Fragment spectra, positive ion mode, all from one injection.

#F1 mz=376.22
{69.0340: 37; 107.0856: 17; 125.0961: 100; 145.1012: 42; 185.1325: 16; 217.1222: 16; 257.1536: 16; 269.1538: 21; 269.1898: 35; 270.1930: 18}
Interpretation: The ion is C22H31O5+. What was isolated is the M+1 isotope of that ion. (p = 0.96). tR 3.9 min.

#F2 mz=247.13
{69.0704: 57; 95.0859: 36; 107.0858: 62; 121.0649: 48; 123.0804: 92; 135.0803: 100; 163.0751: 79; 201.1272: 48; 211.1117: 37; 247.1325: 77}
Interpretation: Small ions: 107.0858 C8H11+, 95.0859 C7H11+, 69.0704 C5H9+. tR 4.0 min.

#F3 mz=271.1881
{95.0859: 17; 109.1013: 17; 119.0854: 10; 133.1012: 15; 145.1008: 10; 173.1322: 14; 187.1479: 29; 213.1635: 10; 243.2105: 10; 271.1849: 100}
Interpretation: Unassigned. tR 4.0 min.

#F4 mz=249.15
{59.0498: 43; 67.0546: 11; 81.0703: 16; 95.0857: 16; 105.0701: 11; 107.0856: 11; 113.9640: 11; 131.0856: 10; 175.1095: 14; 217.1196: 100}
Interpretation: Small ions: 131.0856 C10H11+, 107.0856 C8H11+, 105.0701 C8H9+, 95.0857 C7H11+, 81.0703 C6H9+, 67.0546 C5H7+, 59.0498 C3H7O+. tR 4.0 min.

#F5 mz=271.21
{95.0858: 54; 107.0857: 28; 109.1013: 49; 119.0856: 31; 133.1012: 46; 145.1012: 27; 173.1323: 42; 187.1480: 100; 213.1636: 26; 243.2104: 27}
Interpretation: Small ions: 109.1013 C8H13+, 95.0858 C7H11+. tR 4.0 min.

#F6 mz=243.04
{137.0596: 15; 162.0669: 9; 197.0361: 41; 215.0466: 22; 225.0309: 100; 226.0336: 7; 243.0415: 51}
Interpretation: Unknown. tR 4.1 min.

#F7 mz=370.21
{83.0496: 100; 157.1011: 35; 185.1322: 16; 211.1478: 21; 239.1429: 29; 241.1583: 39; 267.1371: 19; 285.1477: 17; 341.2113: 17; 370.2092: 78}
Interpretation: Best ion formula, uncertain: C23H29O4+. What was isolated is the M+1 isotope of that ion. (p = 0.87). tR 4.1 min.

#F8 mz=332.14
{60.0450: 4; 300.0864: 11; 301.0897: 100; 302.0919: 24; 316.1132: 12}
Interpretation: Best ion formula, uncertain: C18H20NO5+. What was isolated is the M+2 isotope of that ion. tR 4.1 min.

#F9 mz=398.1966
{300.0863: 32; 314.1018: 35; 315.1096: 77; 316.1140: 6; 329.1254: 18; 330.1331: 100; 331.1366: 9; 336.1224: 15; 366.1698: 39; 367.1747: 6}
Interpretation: Unassigned. tR 4.3 min.

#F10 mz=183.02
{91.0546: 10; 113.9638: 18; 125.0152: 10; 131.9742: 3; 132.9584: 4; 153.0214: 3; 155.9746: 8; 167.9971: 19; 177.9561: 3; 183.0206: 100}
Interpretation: Small ions: 91.0546 C7H7+. Commonly read as 91.0546 (benzyl or tropylium), though other structures fit. tR 4.3 min.

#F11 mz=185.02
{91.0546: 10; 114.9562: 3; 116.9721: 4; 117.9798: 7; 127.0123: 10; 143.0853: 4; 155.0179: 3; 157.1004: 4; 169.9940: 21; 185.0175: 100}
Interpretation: No confident match or formula. tR 4.3 min.

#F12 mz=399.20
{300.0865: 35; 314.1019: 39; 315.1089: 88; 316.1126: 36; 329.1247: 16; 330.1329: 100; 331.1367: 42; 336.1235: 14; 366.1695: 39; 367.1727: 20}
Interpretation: Likely formula C23H27NO5 ([M+H]+, ion C23H28NO5+). What was isolated is the M+1 isotope of that ion. (p = 0.79). tR 4.3 min.

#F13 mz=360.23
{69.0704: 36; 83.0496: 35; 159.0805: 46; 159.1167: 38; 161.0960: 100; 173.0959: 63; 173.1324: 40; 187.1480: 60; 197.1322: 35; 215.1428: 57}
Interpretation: Small ions: 173.1324 C13H17+, 159.1167 C12H15+, 83.0496 C5H7O+, 69.0704 C5H9+. tR 4.4 min.

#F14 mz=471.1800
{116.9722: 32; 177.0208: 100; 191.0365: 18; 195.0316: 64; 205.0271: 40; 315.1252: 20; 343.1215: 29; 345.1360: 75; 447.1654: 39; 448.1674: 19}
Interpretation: Unassigned. tR 4.5 min.

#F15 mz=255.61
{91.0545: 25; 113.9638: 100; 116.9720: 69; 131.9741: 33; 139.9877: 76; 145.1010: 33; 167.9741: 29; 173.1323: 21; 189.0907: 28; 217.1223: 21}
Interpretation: No annotation. tR 4.5 min.

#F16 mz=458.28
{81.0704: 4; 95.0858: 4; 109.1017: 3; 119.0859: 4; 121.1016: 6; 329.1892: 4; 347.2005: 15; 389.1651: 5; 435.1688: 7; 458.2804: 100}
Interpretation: Small ions: 119.0859 C9H11+, 109.1017 C8H13+, 95.0858 C7H11+, 81.0704 C6H9+. tR 4.5 min.

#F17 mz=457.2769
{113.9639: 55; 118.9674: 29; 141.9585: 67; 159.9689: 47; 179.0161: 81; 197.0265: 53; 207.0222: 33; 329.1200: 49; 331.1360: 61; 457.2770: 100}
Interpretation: No annotation. tR 4.5 min.

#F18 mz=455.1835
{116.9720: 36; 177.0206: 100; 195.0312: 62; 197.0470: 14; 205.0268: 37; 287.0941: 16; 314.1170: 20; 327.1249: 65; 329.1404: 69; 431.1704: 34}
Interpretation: No confident match or formula. tR 4.5 min.

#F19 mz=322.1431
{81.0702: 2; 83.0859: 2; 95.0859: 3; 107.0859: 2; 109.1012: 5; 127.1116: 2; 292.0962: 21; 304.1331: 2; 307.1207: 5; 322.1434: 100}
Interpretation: Small ions: 109.1012 C8H13+, 107.0859 C8H11+, 95.0859 C7H11+, 83.0859 C6H11+, 81.0702 C6H9+. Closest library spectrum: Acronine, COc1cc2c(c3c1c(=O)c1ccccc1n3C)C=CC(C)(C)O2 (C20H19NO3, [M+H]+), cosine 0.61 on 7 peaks; too weak to name it. tR 4.6 min.

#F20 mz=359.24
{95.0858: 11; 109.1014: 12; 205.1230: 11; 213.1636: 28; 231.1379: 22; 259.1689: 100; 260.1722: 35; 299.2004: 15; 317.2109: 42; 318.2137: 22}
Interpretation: Small ions: 109.1014 C8H13+, 95.0858 C7H11+. tR 4.6 min.

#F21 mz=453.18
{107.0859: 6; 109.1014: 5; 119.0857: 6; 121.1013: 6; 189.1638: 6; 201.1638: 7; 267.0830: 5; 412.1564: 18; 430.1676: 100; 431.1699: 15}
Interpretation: Small ions: 119.0857 C9H11+, 109.1014 C8H13+, 107.0859 C8H11+. tR 4.6 min.

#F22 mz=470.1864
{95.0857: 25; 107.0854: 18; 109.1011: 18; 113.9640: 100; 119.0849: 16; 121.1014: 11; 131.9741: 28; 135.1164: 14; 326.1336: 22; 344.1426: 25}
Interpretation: Small ions: 119.0849 C9H11+, 109.1011 C8H13+, 107.0854 C8H11+, 95.0857 C7H11+. tR 4.6 min.

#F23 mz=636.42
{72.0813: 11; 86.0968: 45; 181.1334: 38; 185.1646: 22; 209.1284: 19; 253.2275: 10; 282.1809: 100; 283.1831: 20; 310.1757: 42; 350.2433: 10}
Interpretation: Small ions: 86.0968 C5H12N+, 72.0813 C4H10N+. Commonly read as 86.0968 (leucine or isoleucine immonium), though other structures fit. tR 4.6 min.

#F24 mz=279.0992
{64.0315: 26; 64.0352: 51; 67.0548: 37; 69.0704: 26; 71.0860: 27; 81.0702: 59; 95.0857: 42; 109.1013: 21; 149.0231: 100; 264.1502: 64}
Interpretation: Small ions: 109.1013 C8H13+, 95.0857 C7H11+, 81.0702 C6H9+, 71.0860 C5H11+, 69.0704 C5H9+, 67.0548 C5H7+. tR 4.7 min.

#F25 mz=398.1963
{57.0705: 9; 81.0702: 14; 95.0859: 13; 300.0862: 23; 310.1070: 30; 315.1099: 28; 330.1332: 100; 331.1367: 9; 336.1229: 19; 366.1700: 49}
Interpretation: Small ions: 95.0859 C7H11+, 81.0702 C6H9+, 57.0705 C4H9+. tR 4.8 min.

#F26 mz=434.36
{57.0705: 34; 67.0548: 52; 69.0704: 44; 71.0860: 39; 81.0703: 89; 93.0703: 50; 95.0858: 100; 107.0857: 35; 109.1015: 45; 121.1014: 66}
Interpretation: Small ions: 109.1015 C8H13+, 107.0857 C8H11+, 95.0858 C7H11+, 93.0703 C7H9+, 81.0703 C6H9+, 71.0860 C5H11+, 69.0704 C5H9+, 67.0548 C5H7+, 57.0705 C4H9+. tR 4.9 min.

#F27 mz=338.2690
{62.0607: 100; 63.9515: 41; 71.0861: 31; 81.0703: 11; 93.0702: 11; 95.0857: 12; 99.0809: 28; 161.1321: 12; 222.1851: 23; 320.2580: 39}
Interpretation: Small ions: 161.1321 C12H17+, 99.0809 C6H11O+, 95.0857 C7H11+, 93.0702 C7H9+, 81.0703 C6H9+, 71.0861 C5H11+, 62.0607 C2H8NO+. tR 5.0 min.

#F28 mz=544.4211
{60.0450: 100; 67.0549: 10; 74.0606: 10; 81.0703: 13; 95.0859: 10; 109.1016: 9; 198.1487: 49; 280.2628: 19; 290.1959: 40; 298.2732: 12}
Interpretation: Small ions: 109.1016 C8H13+, 95.0859 C7H11+, 81.0703 C6H9+, 74.0606 C3H8NO+, 67.0549 C5H7+, 60.0450 C2H6NO+. tR 5.3 min.

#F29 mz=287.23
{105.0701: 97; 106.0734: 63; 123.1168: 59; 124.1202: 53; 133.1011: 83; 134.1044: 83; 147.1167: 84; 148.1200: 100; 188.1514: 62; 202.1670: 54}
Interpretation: Unknown. tR 5.3 min.

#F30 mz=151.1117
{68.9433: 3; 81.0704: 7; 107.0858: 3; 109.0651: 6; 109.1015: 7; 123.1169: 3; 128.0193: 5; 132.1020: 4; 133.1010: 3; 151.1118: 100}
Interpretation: Small ions: 123.1169 C9H15+, 109.1015 C8H13+, 109.0651 C7H9O+, 107.0858 C8H11+, 81.0704 C6H9+. tR 5.4 min.

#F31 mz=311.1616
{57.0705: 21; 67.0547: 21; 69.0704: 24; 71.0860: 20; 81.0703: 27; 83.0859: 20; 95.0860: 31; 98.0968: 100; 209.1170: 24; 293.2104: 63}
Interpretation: Small ions: 98.0968 C6H12N+, 95.0860 C7H11+, 83.0859 C6H11+, 81.0703 C6H9+, 71.0860 C5H11+, 69.0704 C5H9+, 67.0547 C5H7+, 57.0705 C4H9+. tR 5.4 min.

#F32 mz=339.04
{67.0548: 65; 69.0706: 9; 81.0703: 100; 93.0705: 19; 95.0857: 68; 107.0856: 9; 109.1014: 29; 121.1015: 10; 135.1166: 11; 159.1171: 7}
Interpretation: Small ions: 109.1014 C8H13+, 107.0856 C8H11+, 95.0857 C7H11+, 93.0705 C7H9+, 81.0703 C6H9+, 69.0706 C5H9+, 67.0548 C5H7+. tR 5.4 min.

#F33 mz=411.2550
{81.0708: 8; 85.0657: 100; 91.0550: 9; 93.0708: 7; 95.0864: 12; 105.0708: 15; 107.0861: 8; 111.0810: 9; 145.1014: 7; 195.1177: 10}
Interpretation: Small ions: 145.1014 C11H13+, 111.0810 C7H11O+, 107.0861 C8H11+, 105.0708 C8H9+, 95.0864 C7H11+, 93.0708 C7H9+, 91.0550 C7H7+, 85.0657 C5H9O+, 81.0708 C6H9+. tR 5.5 min.

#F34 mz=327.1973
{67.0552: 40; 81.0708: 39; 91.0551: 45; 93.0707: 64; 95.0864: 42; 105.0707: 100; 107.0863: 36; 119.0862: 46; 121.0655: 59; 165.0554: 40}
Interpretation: Small ions: 121.0655 C8H9O+, 119.0862 C9H11+, 107.0863 C8H11+, 105.0707 C8H9+, 95.0864 C7H11+, 93.0707 C7H9+, 91.0551 C7H7+, 81.0708 C6H9+, 67.0552 C5H7+. Commonly read as 91.0551 (benzyl or tropylium), though other structures fit. tR 5.5 min.

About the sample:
Source: Euphorbiaceae
Acquired on: Q-Exactive Plus
Preparation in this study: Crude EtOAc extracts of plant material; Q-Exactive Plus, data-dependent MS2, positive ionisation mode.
Method: Q-Exactive Plus, ddMS2, positive mode
Setting: New Caledonia
Material: plant crude extract
Extract: ethyl acetate
Project: New Caledonian Euphorbiaceae part1
